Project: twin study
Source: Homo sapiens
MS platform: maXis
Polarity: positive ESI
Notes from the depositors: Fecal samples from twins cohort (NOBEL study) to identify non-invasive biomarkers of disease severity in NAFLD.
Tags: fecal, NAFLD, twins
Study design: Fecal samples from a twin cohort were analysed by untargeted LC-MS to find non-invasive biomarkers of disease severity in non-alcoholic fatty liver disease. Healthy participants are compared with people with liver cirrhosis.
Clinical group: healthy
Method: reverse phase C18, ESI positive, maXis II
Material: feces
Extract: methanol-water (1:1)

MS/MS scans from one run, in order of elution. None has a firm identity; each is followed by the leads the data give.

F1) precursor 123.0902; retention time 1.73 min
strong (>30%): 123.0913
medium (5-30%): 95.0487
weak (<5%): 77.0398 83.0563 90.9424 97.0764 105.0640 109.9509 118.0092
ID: By mass alone: 97.0764 C5H9N2+.

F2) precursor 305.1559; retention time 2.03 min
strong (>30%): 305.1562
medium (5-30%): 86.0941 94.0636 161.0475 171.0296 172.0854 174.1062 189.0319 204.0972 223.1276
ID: Unassigned.

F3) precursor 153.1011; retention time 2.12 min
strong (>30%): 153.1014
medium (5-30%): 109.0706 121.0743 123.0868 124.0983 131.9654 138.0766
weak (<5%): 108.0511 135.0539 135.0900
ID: Mass differences fit H2O to 135.0900, CH4O to 121.0743.

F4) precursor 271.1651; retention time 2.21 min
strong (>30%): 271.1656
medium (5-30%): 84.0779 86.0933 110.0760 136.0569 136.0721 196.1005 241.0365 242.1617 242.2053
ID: Ion formula probably C13H23N2O4+. Another ion of the same compound would help confirm this.

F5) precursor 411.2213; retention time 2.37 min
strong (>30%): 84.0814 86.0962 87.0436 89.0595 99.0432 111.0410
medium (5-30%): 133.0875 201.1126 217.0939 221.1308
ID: By mass alone: 89.0595 C4H9O2+, 87.0436 C4H7O2+, 86.0962 C5H12N+, 84.0814 C5H10N+.

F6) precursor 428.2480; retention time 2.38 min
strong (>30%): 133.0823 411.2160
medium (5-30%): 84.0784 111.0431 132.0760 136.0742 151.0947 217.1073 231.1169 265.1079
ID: Unassigned.

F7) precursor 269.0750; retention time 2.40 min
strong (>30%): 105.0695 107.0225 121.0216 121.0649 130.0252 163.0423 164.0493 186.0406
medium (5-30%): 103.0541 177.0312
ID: Mass differences fit C6H10O5 to 107.0225. By mass alone: 103.0541 C8H7+.

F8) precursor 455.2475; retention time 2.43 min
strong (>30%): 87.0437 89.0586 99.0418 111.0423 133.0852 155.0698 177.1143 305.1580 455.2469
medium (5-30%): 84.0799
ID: By mass alone: 89.0586 C4H9O2+, 87.0437 C4H7O2+, 84.0799 C5H10N+.

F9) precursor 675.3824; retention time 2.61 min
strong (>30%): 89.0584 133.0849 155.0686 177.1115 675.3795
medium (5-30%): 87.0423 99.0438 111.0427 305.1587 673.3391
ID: Ion formula probably C30H59O16+. Another ion of the same compound would help confirm this. Confidence 0.75.
Assigned peaks: 675.3795 C30H59O16+ precursor; 305.1587 C14H25O7+; 177.1115 C8H17O4+; 155.0686 C8H11O3+; 133.0849 C6H13O3+; 111.0427 C6H7O2+; 99.0438 C5H7O2+; 89.0584 C4H9O2+; 87.0423 C4H7O2+

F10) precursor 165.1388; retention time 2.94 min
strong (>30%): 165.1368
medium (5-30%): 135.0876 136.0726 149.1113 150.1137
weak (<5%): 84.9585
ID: [M+H]+ of C10H16N2; best candidate, uncertain: 1-N,1-N,4-N,4-N-tetramethylbenzene-1,4-diamine, CN(C)c1ccc(N(C)C)cc1.
